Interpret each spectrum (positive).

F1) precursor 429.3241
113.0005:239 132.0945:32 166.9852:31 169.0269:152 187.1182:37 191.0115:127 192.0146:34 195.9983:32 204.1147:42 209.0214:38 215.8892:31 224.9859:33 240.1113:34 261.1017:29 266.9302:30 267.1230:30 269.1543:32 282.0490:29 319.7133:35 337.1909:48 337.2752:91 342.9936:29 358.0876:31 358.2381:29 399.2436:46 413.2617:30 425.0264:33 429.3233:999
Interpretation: Unassigned. It comes off at 581 s.

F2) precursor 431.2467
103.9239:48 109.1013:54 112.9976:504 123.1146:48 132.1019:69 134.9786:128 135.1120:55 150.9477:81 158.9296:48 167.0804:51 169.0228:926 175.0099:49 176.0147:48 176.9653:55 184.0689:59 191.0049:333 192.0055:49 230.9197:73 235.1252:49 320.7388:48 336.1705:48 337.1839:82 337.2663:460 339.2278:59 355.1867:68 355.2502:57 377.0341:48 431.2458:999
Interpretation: Small ions: 169.0228 C6H5N2O4+, 109.1013 C8H13+. It comes off at 584 s.

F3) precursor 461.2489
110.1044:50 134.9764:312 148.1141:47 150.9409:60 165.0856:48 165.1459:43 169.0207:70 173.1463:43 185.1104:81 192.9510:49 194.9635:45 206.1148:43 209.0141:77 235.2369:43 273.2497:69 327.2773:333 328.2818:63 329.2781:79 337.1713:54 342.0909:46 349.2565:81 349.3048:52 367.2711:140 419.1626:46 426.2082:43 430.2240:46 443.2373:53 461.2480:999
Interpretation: Precursor loses H2O to 443.2373. Candidate ion formulas, none certain: C22H41N2O4S2+ 0.23. It comes off at 587 s.

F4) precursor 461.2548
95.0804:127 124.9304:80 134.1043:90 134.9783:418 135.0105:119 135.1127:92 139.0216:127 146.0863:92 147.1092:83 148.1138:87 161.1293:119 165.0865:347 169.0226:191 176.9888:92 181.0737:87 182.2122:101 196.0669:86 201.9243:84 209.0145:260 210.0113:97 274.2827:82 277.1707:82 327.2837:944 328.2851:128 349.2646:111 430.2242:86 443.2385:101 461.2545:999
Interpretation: Small ions: 169.0226 C6H5N2O4+. It comes off at 587 s.

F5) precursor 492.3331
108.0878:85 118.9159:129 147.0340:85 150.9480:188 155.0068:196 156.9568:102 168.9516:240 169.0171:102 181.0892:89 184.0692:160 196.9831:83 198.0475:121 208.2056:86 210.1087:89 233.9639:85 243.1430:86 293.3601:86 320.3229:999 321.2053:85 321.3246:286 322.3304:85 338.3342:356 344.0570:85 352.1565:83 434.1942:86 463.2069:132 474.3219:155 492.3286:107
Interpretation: Precursor loses H2O to 474.3219. It comes off at 590 s.

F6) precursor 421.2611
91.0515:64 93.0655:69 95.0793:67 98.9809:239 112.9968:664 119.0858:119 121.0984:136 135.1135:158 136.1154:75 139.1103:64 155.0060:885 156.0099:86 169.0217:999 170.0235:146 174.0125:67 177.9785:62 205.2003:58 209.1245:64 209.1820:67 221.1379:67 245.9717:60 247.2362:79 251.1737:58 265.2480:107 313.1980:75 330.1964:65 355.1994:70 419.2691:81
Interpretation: Small ions: 119.0858 C9H11+. It comes off at 590 s.

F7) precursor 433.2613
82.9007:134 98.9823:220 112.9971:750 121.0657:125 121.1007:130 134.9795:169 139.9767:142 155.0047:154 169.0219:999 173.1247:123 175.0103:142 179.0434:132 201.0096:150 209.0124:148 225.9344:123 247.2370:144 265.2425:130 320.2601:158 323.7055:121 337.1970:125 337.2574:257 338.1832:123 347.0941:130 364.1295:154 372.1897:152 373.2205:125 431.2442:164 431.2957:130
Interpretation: Small ions: 121.1007 C9H13+, 121.0657 C8H9O+. It comes off at 591 s.

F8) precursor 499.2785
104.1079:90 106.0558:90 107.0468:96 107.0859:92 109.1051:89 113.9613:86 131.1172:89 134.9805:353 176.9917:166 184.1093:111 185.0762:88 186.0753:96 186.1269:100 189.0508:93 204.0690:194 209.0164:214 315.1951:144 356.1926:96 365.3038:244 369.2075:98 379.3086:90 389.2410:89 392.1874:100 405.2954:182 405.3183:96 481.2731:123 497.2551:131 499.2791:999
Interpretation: Small ions: 107.0859 C8H11+, 104.1079 C5H14NO+. It comes off at 594 s.

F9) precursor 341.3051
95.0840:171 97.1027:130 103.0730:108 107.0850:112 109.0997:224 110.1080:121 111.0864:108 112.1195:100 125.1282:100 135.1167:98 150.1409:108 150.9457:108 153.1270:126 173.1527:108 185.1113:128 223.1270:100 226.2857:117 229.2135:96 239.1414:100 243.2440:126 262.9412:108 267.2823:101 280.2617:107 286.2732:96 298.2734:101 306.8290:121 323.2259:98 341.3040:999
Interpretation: Tentative composition C21H41O3+. May be an in-source fragment. It comes off at 605 s.

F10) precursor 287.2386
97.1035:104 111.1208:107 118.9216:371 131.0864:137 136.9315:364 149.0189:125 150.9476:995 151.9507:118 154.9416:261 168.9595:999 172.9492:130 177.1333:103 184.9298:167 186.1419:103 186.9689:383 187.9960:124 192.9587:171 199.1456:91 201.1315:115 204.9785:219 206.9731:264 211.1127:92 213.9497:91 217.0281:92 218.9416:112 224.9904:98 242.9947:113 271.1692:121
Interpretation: Small ions: 131.0864 C10H11+. It comes off at 616 s.

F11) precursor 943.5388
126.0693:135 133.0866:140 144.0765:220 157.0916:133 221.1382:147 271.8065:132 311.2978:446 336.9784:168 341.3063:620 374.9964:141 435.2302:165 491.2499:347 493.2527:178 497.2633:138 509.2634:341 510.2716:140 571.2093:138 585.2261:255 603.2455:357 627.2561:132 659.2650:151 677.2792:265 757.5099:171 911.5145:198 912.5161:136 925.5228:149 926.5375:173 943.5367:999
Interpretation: Precursor loses H2O to 925.5228, CH4O to 911.5145. It comes off at 617 s.

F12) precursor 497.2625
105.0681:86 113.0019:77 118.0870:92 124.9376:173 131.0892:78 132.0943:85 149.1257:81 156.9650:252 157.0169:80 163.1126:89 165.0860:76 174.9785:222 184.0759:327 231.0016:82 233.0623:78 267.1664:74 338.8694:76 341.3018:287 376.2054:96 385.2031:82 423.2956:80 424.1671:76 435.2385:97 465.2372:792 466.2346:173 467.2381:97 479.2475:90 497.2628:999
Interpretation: Precursor loses CH4O to 465.2372. Small ions: 118.0870 C5H12NO2+. It comes off at 617 s.

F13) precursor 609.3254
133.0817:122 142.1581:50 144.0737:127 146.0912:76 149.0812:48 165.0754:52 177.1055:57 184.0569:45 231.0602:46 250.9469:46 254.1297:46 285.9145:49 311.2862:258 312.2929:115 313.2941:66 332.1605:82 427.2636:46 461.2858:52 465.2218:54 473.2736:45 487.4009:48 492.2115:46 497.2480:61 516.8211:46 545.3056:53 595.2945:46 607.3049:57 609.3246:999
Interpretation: Precursor loses CH2O2 + H2O to 545.3056. Small ions: 146.0912 C5H12N3O2+, 142.1581 C9H20N+. It comes off at 619 s.

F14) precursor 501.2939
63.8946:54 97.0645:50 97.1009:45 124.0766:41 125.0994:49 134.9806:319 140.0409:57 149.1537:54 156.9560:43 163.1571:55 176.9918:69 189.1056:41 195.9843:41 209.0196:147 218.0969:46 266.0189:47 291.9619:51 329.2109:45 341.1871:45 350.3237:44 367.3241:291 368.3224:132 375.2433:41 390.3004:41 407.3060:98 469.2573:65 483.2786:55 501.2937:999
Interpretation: Small ions: 124.0766 C7H10NO+, 97.1009 C7H13+. It comes off at 630 s.

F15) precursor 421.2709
95.0913:148 97.1028:97 98.9837:425[H4O4P+] 111.1158:105[C8H15+] 112.9992:149[CH6O4P+] 118.0848:99 129.0701:76[C10H9+] 153.1198:68 154.9253:64 155.0105:999[C3H8O5P+] 161.0086:70 164.0164:71 177.0288:71 179.2121:70 197.8138:65 202.9801:64 222.0806:68 240.1416:74 249.2549:68[C18H33+] 249.8798:68 250.1626:64 258.9598:71 265.2576:70 293.8738:72 295.1940:69 334.2213:64 375.2472:70 378.3725:69
Interpretation: Tentative composition C21H42O6P+. It comes off at 631 s.
Structure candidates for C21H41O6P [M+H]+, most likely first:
  CPA(18:0/0:0), CCCCCCCCCCCCCCCCCC(=O)OCC1COP(=O)(O)O1 0.20
  CCCCCCCC=CCCCCCCCCC1OCC(COP(=O)(O)O)O1 0.09
  CCCCCCCCC=CCCCCCCCC1OCC(COP(=O)(O)O)O1 0.03
  none of these 0.68

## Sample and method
Source: Homo sapiens
Acquired on: maXis
Study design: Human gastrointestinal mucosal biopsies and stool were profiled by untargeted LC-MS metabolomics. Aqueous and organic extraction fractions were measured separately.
Method: aqueous extract, maXis
Material: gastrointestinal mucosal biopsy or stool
Project: Human dataset
Keywords: Human, Gastrointestinal tract
